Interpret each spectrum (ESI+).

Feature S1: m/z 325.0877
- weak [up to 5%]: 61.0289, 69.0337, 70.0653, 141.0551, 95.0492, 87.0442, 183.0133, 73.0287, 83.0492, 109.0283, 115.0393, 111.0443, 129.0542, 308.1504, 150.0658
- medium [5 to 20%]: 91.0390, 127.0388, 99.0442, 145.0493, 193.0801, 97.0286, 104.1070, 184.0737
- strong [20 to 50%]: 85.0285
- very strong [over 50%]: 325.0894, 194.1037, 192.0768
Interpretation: Ion formula probably C13H18NaO8+. Observed at 0.5 min.
Peak assignments: 325.0894 C13H18NaO8+ (precursor); 184.0737 C9H12O4+•; 183.0133 C4H7O8+; 145.0493 C6H9O4+; 141.0551 C7H9O3+; 127.0388 C6H7O3+; 99.0442 C5H7O2+; 97.0286 C5H5O2+; 95.0492 C6H7O+; 91.0390 C3H7O3+; 87.0442 C4H7O2+; 85.0285 C4H5O2+; 73.0287 C3H5O2+; 69.0337 C4H5O+; 61.0289 C2H5O2+

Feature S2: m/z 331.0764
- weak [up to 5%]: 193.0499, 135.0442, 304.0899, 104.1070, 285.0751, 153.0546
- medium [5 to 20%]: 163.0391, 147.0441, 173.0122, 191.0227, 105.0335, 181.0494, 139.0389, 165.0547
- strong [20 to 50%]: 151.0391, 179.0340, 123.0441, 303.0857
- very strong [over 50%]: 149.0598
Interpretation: Tentative formulas, best first: C12H15N2O9+ (79% of fragment height); C15H16NaO7+ (85% of fragment height); C10H20O10P+ (82% of fragment height). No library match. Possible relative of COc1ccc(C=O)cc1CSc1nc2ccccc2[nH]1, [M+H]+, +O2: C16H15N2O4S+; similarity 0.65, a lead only. Observed at 0.5 min.

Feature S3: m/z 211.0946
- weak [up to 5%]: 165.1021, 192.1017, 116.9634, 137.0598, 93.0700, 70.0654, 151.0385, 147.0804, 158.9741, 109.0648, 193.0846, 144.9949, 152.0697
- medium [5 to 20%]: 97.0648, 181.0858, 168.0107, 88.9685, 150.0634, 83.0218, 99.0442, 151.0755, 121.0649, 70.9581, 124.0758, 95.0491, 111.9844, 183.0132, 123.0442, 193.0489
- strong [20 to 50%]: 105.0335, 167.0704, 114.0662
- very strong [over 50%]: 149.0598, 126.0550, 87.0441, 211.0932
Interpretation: Ion formula C9H16NaO4+; adduct and structure open. Another ion of the same compound would help confirm this. Observed at 0.5 min.

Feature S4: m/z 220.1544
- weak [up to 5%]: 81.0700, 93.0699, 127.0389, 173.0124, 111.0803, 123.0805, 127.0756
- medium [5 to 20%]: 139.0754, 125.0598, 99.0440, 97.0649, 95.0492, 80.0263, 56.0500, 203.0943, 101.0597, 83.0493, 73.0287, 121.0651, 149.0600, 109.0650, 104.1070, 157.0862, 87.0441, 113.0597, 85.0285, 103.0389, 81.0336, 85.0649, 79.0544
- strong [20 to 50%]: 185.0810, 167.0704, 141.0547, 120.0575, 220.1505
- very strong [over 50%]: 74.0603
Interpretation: Ion formula probably C10H22NO4+. Observed at 0.5 min.
Peak assignments: 157.0862 C8H13O3+; 139.0754 C8H11O2+; 127.0756 C7H11O2+; 125.0598 C7H9O2+; 121.0651 C8H9O+; 120.0575 C8H8O+•; 113.0597 C6H9O2+; 111.0803 C7H11O+; 109.0650 C7H9O+; 104.1070 C5H14NO+; 103.0389 C4H7O3+; 101.0597 C5H9O2+; 99.0440 C5H7O2+; 97.0649 C6H9O+; 95.0492 C6H7O+; 93.0699 C7H9+; 87.0441 C4H7O2+; 85.0649 C5H9O+; 85.0285 C4H5O2+; 83.0493 C5H7O+; 81.0700 C6H9+; 81.0336 C5H5O+; 79.0544 C6H7+; 74.0603 C3H8NO+; 73.0287 C3H5O2+; 56.0500 C3H6N+

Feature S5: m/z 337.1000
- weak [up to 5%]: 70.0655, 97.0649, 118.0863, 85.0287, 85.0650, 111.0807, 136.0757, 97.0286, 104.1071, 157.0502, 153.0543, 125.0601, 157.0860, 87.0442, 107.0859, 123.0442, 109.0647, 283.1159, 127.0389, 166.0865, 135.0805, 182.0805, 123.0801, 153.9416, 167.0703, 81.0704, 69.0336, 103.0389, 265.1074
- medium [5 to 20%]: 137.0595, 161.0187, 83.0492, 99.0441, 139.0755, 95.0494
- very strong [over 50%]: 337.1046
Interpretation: Fragments with one fitting formula: 125.0601 C7H9O2+, 118.0863 C5H12NO2+, 107.0859 C8H11+, 104.1071 C5H14NO+, 103.0389 C4H7O3+, 87.0442 C4H7O2+, 85.0287 C4H5O2+, 81.0704 C6H9+, 70.0655 C4H8N+. No confident formula. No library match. Observed at 0.5 min.

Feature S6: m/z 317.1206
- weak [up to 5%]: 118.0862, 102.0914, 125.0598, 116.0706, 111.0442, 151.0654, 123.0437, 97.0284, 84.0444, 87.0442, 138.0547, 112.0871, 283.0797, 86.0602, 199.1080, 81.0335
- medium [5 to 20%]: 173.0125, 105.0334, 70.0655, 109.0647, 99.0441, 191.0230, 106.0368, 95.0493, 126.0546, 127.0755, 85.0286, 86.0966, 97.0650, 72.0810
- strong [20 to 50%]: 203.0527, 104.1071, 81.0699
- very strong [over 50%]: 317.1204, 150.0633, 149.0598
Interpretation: Fragments with one fitting formula: 118.0862 C5H12NO2+, 116.0706 C5H10NO2+, 104.1071 C5H14NO+, 86.0966 C5H12N+, 85.0286 C4H5O2+, 81.0699 C6H9+, 72.0810 C4H10N+, 70.0655 C4H8N+. No confident formula. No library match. Observed at 0.5 min.

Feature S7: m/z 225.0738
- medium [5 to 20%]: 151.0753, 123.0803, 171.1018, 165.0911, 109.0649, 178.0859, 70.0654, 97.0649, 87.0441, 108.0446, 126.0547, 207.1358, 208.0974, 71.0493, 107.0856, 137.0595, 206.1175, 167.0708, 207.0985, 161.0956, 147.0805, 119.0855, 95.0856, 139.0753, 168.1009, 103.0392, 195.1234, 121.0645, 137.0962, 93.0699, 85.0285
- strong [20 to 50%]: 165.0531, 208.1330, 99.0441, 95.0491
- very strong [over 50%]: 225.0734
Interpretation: Neutral losses: C2H4O2 to 165.0531. Fragments with one fitting formula: 119.0855 C9H11+, 107.0856 C8H11+, 103.0392 C4H7O3+, 95.0856 C7H11+, 93.0699 C7H9+, 87.0441 C4H7O2+, 85.0285 C4H5O2+, 70.0654 C4H8N+. No confident formula. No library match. Observed at 0.5 min.

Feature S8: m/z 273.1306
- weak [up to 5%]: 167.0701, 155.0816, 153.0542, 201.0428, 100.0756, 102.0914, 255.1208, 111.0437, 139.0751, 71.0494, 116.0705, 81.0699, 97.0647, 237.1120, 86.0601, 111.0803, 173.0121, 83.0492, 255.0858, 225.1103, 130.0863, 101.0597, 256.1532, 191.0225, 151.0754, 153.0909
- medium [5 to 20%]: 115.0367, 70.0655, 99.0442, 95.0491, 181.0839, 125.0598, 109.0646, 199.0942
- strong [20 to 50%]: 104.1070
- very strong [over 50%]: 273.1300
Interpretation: Neutral losses: H2O to 255.1208. Fragments with one fitting formula: 116.0705 C5H10NO2+, 104.1070 C5H14NO+, 86.0601 C4H8NO+, 81.0699 C6H9+, 70.0655 C4H8N+. No confident formula. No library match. Observed at 0.5 min.

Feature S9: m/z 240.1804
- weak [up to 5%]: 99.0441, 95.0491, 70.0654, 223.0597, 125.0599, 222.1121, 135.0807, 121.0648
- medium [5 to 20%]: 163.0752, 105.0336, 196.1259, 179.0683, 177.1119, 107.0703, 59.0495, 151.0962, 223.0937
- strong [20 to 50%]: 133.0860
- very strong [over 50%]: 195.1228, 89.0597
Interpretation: Likely 3,6,9,12-Tetraoxatetradecan-1-ol, CCOCCOCCOCCOCCO (C10H22O5, [M+NH4]+). Likely class: Organooxygen compounds. Observed at 0.5 min.
Candidates for C10H22O5 [M+NH4]+, with the chance of each: 3,6,9,12-Tetraoxatetradecan-1-ol, CCOCCOCCOCCOCCO: 0.70; other: 0.30
Peak assignments: 195.1228 C8H19O5+; 177.1119 C8H17O4+; 151.0962 C6H15O4+ from *OCCOCCOCCO; 107.0703 C4H11O3+ from *OCCOCCO; 99.0441 C5H7O2+; 95.0491 C6H7O+; 89.0597 C4H9O2+; 59.0495 C3H7O+

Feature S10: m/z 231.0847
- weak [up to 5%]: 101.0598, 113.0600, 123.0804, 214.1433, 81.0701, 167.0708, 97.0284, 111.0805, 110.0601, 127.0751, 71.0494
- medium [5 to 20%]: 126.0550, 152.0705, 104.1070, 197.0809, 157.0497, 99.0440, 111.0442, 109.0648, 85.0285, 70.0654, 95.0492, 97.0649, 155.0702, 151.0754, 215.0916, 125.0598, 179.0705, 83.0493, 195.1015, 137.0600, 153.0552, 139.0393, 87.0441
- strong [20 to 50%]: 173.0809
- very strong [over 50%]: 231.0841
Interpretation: Fragments with one fitting formula: 87.0441 C4H7O2+, 85.0285 C4H5O2+, 81.0701 C6H9+, 70.0654 C4H8N+. No confident formula. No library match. Observed at 0.5 min.

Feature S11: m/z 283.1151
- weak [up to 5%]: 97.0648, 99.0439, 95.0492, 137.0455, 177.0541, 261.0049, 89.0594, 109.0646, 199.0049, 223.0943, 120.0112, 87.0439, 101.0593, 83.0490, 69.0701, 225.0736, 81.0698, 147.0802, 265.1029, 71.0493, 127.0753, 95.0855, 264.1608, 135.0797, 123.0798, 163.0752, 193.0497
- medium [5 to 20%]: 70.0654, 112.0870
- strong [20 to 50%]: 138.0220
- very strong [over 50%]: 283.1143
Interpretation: Fragments with one fitting formula: 89.0594 C4H9O2+, 87.0439 C4H7O2+, 70.0654 C4H8N+. No confident formula. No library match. Observed at 0.5 min.

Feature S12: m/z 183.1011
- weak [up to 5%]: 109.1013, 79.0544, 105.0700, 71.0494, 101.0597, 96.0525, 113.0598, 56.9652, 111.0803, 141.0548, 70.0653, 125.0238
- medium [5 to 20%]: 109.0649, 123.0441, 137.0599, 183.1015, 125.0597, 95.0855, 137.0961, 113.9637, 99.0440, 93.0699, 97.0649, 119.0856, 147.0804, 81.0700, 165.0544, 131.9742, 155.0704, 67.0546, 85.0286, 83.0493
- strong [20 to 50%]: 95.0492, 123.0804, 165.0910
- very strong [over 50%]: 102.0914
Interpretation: C10H15O3+; most likely C10H14O3 as [M+H]+. No structure assigned. Observed at 0.5 min.
Peak assignments: 183.1015 C10H15O3+ (precursor); 165.0910 C10H13O2+; 155.0704 C8H11O3+; 147.0804 C10H11O+; 137.0961 C9H13O+; 137.0599 C8H9O2+; 125.0597 C7H9O2+; 123.0441 C7H7O2+; 119.0856 C9H11+; 109.1013 C8H13+; 109.0649 C7H9O+; 105.0700 C8H9+; 101.0597 C5H9O2+; 99.0440 C5H7O2+; 97.0649 C6H9O+; 95.0855 C7H11+; 95.0492 C6H7O+; 93.0699 C7H9+; 85.0286 C4H5O2+; 83.0493 C5H7O+; 81.0700 C6H9+; 79.0544 C6H7+; 71.0494 C4H7O+; 67.0546 C5H7+

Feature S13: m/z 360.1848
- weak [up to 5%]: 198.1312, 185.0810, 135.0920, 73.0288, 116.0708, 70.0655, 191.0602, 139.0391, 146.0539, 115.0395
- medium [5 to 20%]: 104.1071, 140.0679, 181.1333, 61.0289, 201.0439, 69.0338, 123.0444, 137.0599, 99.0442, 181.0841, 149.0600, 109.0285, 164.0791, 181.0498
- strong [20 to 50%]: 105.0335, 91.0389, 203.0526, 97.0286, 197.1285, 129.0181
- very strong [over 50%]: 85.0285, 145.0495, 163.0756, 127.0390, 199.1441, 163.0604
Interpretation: Ion formula probably C13H30NO10+. The call may need more than this one scan. Observed at 0.5 min.
Peak assignments: 185.0810 C9H13O4+; 181.0498 C9H9O4+; 163.0756 C10H11O2+; 163.0604 C6H11O5+; 149.0600 C9H9O2+; 145.0495 C6H9O4+; 137.0599 C8H9O2+; 129.0181 C5H5O4+; 127.0390 C6H7O3+; 123.0444 C7H7O2+; 109.0285 C6H5O2+; 105.0335 C7H5O+; 99.0442 C5H7O2+; 97.0286 C5H5O2+; 91.0389 C3H7O3+; 85.0285 C4H5O2+; 73.0288 C3H5O2+; 69.0338 C4H5O+; 61.0289 C2H5O2+

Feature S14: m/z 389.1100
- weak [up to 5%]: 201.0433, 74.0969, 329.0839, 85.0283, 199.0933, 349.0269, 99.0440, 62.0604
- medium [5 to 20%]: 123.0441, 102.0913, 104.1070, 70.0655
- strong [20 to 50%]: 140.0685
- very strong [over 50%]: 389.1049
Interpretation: Fragments with one fitting formula: 104.1070 C5H14NO+, 85.0283 C4H5O2+, 74.0969 C4H12N+, 70.0655 C4H8N+, 62.0604 C2H8NO+. Tentative formulas, best first: C17H17N4O7+ (88% of fragment height). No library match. Observed at 0.5 min.

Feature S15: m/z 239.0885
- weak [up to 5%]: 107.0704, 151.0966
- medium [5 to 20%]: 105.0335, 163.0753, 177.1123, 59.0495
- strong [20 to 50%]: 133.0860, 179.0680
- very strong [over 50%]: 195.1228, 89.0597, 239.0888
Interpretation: Ion formula probably C10H16NaO5+. This scan alone may not settle the call. Observed at 0.6 min.
Peak assignments: 239.0888 C10H16NaO5+ (precursor); 179.0680 C8H12NaO3+; 163.0753 C10H11O2+; 151.0966 C6H15O4+; 107.0704 C4H11O3+; 105.0335 C7H5O+; 89.0597 C4H9O2+; 59.0495 C3H7O+

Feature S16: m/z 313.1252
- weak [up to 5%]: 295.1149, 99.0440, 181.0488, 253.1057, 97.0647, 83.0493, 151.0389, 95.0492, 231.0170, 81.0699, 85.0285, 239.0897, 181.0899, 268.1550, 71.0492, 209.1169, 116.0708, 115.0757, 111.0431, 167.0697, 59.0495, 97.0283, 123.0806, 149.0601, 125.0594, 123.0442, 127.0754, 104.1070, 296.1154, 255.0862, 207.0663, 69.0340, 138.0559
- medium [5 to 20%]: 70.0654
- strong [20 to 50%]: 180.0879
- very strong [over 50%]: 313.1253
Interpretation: Neutral losses: H2O to 295.1149. Fragments with one fitting formula: 116.0708 C5H10NO2+, 115.0757 C6H11O2+, 85.0285 C4H5O2+, 81.0699 C6H9+, 70.0654 C4H8N+, 59.0495 C3H7O+. Tentative formulas, best first: C10H21N2O9+ (76% of fragment height). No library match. Observed at 0.6 min.

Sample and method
Organism or sample type: Homo sapiens
Acquired on: Q Exactive
Sample metadata: method: C18 reverse phase, positive ESI, Q Exactive; extract: ethanol-water (9:1); material: oral cavity swab; time: day 7
